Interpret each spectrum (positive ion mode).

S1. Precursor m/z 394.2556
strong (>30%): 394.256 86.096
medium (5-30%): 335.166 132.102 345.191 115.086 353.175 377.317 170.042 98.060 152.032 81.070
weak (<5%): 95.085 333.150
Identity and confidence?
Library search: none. No confident formula. By mass alone: 132.102 C6H14NO2+, 115.086 C5H11N2O+, 98.060 C5H8NO+, 86.096 C5H12N+, 81.070 C6H9+. Commonly read as 86.096 (leucine or isoleucine immonium), though other structures fit. RT 5.4 min.

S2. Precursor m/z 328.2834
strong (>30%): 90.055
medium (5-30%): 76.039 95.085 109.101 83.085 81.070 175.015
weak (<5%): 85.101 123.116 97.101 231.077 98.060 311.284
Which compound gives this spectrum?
Fragment formulas: 109.101 C8H13+, 95.085 C7H11+, 90.055 C3H8NO2+, 76.039 C2H6NO2+. Likely formula C19H37NO3 ([M+H]+, ion C19H38NO3+). (p = 0.98). RT 6.1 min.
Structure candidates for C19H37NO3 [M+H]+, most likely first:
- Ala-C16:0, CCCCCCCCCCCCCCCC(=O)NC(C)C(=O)O: 0.30
- something else: 0.70

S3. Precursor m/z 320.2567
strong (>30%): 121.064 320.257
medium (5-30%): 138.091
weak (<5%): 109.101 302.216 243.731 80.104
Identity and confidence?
Main product ions: 138.091 C8H12NO+, 121.064 C8H9O+, 109.101 C8H13+. [M+H]+ of C20H33NO2; probably N-[2-(4-hydroxyphenyl)ethyl]dodecanamide, CCCCCCCCCCCC(=O)NCCc1ccc(O)cc1 or a near isomer. (p = 0.77). RT 5.3 min.
Structure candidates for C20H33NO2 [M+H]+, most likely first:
- N-[2-(4-hydroxyphenyl)ethyl]dodecanamide, CCCCCCCCCCCC(=O)NCCc1ccc(O)cc1: 0.34
- something else: 0.66

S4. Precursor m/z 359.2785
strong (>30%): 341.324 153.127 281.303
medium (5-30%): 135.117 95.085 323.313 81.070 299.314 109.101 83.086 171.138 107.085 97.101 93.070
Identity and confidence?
Tentative composition C20H39O5+. Another ion of the same compound would help confirm this. Much of the strong signal is not assigned to this ion. RT 5.9 min.

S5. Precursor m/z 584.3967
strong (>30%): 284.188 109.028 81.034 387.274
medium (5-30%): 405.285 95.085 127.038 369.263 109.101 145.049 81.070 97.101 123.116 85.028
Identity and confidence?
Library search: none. No confident formula. By mass alone: 109.101 C8H13+, 109.028 C6H5O2+, 95.085 C7H11+, 81.070 C6H9+, 81.034 C5H5O+. RT 4.5 min.

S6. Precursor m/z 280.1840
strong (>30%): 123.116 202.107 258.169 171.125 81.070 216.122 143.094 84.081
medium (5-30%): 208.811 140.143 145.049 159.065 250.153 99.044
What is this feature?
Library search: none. No confident formula. By mass alone: 140.143 C9H18N+, 123.116 C9H15+, 84.081 C5H10N+, 81.070 C6H9+. Commonly read as 84.081 (lysine or pipecolate immonium), though other structures fit. RT 2.9 min.

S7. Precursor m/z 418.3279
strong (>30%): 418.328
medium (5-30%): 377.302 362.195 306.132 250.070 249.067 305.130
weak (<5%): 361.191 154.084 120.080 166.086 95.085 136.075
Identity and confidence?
Tentative composition C26H44NO3+. This scan alone may not settle the call. RT 6.7 min.

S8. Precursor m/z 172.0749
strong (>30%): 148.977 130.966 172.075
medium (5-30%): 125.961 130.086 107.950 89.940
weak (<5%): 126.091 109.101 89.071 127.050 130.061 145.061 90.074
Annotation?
Tentative composition C11H10NO+. Another ion of the same compound would help confirm this. Much of the strong signal is not assigned to this ion. RT 3.9 min.

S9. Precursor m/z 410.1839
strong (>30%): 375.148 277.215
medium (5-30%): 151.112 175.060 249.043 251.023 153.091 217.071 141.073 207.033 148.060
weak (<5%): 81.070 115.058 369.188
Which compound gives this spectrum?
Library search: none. No confident formula. Precursor loses H2O + NH3 to 375.148. By mass alone: 151.112 C10H15O+. RT 6.1 min.

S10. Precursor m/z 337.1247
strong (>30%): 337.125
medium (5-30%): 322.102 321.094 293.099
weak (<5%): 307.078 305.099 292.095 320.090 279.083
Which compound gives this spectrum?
Tentative composition C15H22NaO7+. Another ion of the same compound would help confirm this. (p = 0.74). RT 2.9 min.

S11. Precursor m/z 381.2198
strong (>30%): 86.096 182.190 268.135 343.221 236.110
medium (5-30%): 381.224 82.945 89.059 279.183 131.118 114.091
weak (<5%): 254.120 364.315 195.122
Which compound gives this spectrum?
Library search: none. Ranked ion formulas (unconfirmed): C20H33N2O3S+ (75% of fragment height). By mass alone: 131.118 C6H15N2O+, 89.059 C4H9O2+, 86.096 C5H12N+. Commonly read as 86.096 (leucine or isoleucine immonium), though other structures fit. RT 5.8 min.

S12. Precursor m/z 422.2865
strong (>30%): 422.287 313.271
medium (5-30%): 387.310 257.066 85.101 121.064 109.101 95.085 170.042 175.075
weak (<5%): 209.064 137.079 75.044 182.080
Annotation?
Composition C22H41NNaO5+; not identified further. Another ion of the same compound would help confirm this. RT 5.9 min.

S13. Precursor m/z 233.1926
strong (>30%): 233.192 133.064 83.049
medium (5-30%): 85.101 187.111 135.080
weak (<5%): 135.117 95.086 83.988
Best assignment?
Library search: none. No confident formula. By mass alone: 85.101 C6H13+. RT 5.3 min.

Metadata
Species: Homo sapiens
Instrument: Q Exactive
Material: tooth powder
Extract: methanol-water (1:1)
Method: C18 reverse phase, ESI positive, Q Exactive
Clinical group: no disease reported
Project: phase2 1000 teeth
Tags: Teeth, Stains
